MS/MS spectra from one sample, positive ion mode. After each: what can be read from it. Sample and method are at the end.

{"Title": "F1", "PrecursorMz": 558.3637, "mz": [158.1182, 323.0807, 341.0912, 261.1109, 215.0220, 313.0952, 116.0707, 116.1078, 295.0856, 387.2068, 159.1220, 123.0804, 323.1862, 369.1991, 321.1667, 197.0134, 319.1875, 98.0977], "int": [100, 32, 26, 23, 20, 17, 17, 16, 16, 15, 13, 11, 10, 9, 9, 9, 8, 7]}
Tentative composition C29H52NO9+. Confidence 0.55. tR 279 s.
Fragment ions: 387.2068: C19H31O8+ (C10H21NO lost) | 323.1862: C18H27O5+ | 261.1109: C15H17O4+ | 158.1182: C8H16NO2+ | 123.0804: C8H11O+ | 116.1078: C6H14NO+ | 116.0707: C5H10NO2+ | 98.0977: C6H12N+

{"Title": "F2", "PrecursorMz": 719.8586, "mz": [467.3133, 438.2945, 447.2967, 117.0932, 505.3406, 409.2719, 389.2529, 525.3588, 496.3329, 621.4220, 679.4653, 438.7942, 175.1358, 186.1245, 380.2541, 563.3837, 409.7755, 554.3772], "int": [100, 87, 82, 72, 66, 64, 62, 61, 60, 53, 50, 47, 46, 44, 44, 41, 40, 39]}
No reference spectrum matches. No confident formula. By mass alone: 117.0932 C6H13O2+. tR 583 s.

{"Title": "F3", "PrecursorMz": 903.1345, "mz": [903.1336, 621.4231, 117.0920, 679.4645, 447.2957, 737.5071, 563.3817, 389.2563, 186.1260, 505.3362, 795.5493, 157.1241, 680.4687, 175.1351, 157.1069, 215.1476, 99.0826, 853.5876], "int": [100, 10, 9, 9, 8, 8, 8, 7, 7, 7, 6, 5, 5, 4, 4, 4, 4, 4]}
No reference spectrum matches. No confident formula. By mass alone: 99.0826 C6H11O+. tR 634 s.

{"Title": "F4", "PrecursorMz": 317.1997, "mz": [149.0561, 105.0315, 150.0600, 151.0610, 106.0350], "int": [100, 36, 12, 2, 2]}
Tentative composition C16H29O6+. May be an in-source fragment. Some main peaks are unassigned, so the spectrum may be mixed. tR 403 s.

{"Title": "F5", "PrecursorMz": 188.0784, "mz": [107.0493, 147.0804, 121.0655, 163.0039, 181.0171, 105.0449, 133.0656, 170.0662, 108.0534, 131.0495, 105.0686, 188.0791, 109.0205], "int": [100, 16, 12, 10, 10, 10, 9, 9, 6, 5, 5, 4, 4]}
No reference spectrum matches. No confident formula. tR 291 s.

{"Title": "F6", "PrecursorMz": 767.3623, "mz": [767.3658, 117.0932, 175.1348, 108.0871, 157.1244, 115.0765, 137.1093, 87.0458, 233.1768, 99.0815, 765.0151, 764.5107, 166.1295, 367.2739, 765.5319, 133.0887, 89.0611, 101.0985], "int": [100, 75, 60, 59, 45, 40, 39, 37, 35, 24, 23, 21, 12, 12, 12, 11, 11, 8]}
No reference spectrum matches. No confident formula. By mass alone: 137.1093 C8H13N2+, 117.0932 C6H13O2+, 101.0985 C6H13O+, 89.0611 C4H9O2+, 87.0458 C4H7O2+. tR 581 s.

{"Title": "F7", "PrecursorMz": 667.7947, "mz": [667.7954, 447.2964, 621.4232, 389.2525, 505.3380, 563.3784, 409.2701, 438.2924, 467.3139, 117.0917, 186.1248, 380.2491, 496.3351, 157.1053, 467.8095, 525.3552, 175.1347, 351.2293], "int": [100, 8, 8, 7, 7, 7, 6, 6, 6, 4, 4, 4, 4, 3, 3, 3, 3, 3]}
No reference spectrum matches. No confident formula. tR 684 s.

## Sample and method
Organism: Homo sapiens
Mass spectrometer: maXis
Preparation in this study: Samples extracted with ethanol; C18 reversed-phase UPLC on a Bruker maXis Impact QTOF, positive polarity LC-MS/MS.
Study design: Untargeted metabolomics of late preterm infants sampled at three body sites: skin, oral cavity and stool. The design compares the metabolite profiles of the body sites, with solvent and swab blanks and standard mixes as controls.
Clinical group: healthy late preterm infant
Material: oral cavity swab
Method: C18 RP-UPLC maXis Impact positive mode
